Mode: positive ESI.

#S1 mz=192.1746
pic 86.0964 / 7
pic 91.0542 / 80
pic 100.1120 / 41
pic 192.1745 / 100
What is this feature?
[M]+ of C13H22N; a weak lead is Benzyl-triethylammonium, CC[N+](CC)(CC)Cc1ccccc1 or something close to it. Estimated probability 0.68. It comes off at 70 s.
Assigned peaks: 192.1745: C13H22N+ (precursor); 100.1120: C6H14N+ loss of C7H8; 91.0542: C7H7+; 86.0964: C5H12N+
Candidates for C13H22N [M]+, with the chance of each: 0.47 Benzyl-triethylammonium, CC[N+](CC)(CC)Cc1ccccc1; 0.53 not listed

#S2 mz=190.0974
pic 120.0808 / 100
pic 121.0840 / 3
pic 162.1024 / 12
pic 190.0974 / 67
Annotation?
C10H12N3O+; most likely C10H11N3O as [M+H]+. No structure assigned. A better scan would help confirm this. Estimated probability 0.91. It comes off at 72 s.
Assigned peaks: 190.0974: C10H12N3O+ (precursor); 162.1024: C9H12N3+ loss of CO; 120.0808: C8H10N+ loss of C2H2N2O
Candidates for C10H11N3O [M+H]+, with the chance of each: 0.12 2-amino-4-benzyl-1,4-dihydroimidazol-5-one, NC1=NC(Cc2ccccc2)C(=O)N1; 0.88 not listed

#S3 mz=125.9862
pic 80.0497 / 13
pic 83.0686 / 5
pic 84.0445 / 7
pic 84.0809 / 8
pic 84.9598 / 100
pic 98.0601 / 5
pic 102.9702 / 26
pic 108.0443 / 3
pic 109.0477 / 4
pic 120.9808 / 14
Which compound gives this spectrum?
Likely calcium adduct ion: CaC3H4NO2+. Estimated probability 0.65. It comes off at 65 s.

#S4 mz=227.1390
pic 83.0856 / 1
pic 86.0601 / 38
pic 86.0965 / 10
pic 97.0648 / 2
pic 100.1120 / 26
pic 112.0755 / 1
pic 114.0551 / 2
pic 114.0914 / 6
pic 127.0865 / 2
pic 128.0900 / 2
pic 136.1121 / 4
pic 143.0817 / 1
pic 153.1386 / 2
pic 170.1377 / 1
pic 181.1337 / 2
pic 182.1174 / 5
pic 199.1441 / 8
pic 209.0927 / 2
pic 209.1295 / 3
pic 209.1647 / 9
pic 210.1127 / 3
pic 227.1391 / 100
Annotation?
[M+H]+ of C11H18N2O3; a weak lead is cyclo(L-Leu-L-4-Hyp), CC(C)CC1NC(=O)C2CC(O)CN2C1=O or something close to it. Estimated probability 0.58. It comes off at 74 s.
Assigned peaks: 227.1391: C11H19N2O3+ (precursor); 210.1127: C11H16NO3+ loss of NH3; 199.1441: C10H19N2O2+ loss of CO; 182.1174: C10H16NO2+ loss of CH3NO; 181.1337: C10H17N2O+ loss of CH2O2; 153.1386: C9H17N2+ loss of C2H2O3; 136.1121: C9H14N+ loss of C2H5NO3; 127.0865: C6H11N2O+; 114.0914: C6H12NO+; 114.0551: C5H8NO2+; 100.1120: C6H14N+; 97.0648: C6H9O+; 86.0965: C5H12N+; 86.0601: C4H8NO+
Candidates for C11H18N2O3 [M+H]+, with the chance of each: 0.20 cyclo(L-Leu-L-4-Hyp), CC(C)CC1NC(=O)C2CC(O)CN2C1=O; 0.05 CC(C)CC1NC(=O)C2C(O)CCN2C1=O; 0.04 CCC(C)C1NC(=O)C2CC(O)CN2C1=O; 0.71 not listed

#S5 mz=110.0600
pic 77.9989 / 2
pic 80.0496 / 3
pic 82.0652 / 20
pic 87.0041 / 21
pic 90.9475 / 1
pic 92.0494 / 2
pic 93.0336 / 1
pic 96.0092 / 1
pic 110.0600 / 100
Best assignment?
Ion formula probably C6H8NO+. It comes off at 75 s.

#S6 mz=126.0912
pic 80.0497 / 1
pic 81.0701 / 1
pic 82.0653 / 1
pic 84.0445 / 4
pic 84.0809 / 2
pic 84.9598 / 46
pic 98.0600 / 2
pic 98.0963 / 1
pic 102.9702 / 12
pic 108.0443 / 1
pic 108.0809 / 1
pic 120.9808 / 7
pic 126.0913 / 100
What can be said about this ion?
Ion formula C7H12NO+; adduct and structure open. Another ion of the same compound would help confirm this. It comes off at 74 s.

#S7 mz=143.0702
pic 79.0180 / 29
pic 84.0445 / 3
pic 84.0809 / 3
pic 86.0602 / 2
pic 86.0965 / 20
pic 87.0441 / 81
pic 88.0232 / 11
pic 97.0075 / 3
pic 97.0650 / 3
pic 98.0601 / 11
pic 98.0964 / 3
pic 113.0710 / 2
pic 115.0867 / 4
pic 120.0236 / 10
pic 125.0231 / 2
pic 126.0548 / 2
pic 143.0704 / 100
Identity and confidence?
By mass alone: 98.0601 C5H8NO+, 87.0441 C4H7O2+. No confident formula. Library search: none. It comes off at 70 s.

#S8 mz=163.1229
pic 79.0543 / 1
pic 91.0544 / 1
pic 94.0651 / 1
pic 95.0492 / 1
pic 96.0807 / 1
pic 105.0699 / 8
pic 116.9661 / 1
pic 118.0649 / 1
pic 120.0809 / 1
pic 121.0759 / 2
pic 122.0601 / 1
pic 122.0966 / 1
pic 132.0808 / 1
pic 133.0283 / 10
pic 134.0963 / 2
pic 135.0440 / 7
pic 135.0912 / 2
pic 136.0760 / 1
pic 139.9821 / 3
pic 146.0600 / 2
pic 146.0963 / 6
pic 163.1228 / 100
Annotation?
C10H15N2+; most likely C10H14N2 as [M+H]+. No structure assigned. Estimated probability 0.76. It comes off at 73 s.
Assigned peaks: 163.1228: C10H15N2+ (precursor); 146.0963: C10H12N+ loss of NH3; 135.0912: C8H11N2+ loss of C2H4; 134.0963: C9H12N+ loss of CH3N; 132.0808: C9H10N+ loss of CH5N; 122.0966: C8H12N+ loss of C2H3N; 121.0759: C7H9N2+ loss of C3H6; 120.0809: C8H10N+ loss of C2H5N; 118.0649: C8H8N+ loss of C2H7N; 105.0699: C8H9+ loss of C2H6N2; 96.0807: C6H10N+ loss of C4H5N; 94.0651: C6H8N+ loss of C4H7N; 91.0544: C7H7+ loss of C3H8N2; 79.0543: C6H7+ loss of C4H8N2

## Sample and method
Organism or sample type: Homo sapiens
Instrument: Q Exactive
Study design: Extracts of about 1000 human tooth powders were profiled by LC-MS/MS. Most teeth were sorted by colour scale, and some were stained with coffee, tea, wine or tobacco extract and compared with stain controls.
Material: tooth powder
Extract: methanol-water (1:1)
Clinical group: no disease reported
Method: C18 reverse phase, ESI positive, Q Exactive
Study: phase2 1000 teeth
Keywords: Teeth, Stains
Repository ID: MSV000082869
